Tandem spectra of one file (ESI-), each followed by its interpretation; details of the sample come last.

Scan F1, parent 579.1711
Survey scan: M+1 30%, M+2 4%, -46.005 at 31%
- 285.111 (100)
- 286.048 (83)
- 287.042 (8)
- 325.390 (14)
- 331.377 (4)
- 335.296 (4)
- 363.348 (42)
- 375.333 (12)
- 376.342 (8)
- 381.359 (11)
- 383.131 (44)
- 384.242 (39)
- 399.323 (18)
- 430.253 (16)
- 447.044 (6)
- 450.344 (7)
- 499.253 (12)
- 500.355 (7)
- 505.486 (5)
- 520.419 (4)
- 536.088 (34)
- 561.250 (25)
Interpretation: Ion formula probably C27H31O14-. Observed at 43.9 min. Collision energy 35.

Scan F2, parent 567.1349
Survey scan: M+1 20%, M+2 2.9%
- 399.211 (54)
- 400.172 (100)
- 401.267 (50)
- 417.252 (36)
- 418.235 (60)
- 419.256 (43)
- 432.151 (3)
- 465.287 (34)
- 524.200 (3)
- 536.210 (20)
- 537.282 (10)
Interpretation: Composition C25H27O15-; not identified further. A better scan would help confirm this. Much of the strong signal is not assigned to this ion. Observed at 44.0 min. Collision energy 35.

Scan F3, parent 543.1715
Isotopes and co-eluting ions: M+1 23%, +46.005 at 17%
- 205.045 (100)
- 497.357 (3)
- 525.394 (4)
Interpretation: Ion formula probably C24H31O14-. Much of the strong signal is not assigned to this ion. Observed at 44.0 min. Collision energy 35.

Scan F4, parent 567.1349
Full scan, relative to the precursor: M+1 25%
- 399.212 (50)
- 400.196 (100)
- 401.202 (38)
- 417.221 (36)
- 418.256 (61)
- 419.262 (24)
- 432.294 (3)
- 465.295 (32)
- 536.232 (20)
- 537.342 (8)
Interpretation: Composition C25H27O15-; not identified further. A better scan would help confirm this. Much of the strong signal is not assigned to this ion. Observed at 44.1 min. Collision energy 35.

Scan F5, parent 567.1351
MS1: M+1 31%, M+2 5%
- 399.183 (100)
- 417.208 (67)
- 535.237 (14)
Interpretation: Likely formula C25H28O15 ([M-H]-, ion C25H27O15-). A better scan would help confirm this. Observed at 43.9 min. Collision energy 35.
Chance of each structure for C25H28O15 [M-H]-: COc1cc(C(=O)OCC2(O)COC(OC3C(Oc4ccc(O)c(C(=O)O)c4)OCC(O)C3O)C2O)ccc1O: 12%; not listed: 88%

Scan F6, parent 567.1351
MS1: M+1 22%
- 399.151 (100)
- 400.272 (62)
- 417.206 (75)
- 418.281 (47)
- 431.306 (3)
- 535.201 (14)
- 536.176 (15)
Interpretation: Composition C25H27O15-; not identified further. A better scan would help confirm this. Much of the strong signal is not assigned to this ion. Observed at 43.9 min. Collision energy 35.

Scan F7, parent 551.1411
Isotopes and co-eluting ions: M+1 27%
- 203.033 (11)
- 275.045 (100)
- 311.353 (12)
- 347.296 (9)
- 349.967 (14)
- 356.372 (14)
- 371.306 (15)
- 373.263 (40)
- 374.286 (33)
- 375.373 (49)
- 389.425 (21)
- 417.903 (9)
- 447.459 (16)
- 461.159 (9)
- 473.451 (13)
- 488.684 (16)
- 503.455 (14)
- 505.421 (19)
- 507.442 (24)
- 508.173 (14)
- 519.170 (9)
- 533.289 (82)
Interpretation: Ion formula probably C25H27O14-. A better scan would help confirm this. Much of the strong signal is not assigned to this ion. Observed at 44.1 min. Collision energy 35.

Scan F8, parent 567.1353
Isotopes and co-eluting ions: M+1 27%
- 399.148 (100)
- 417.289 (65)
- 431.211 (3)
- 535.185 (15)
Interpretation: Composition C25H27O15-; not identified further. A better scan would help confirm this. Observed at 43.8 min. Collision energy 35.

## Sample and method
Listed for the study as a whole: Petroselinum crispum, blank sample
MS platform: LTQ-FT (Thermo Fisher Scientific)
Sample metadata: tissue: root; cultivar: Paramount; treatment: cultivation shelf grown; organism: Petroselinum crispum
Study: LC-MS analysis of parsley
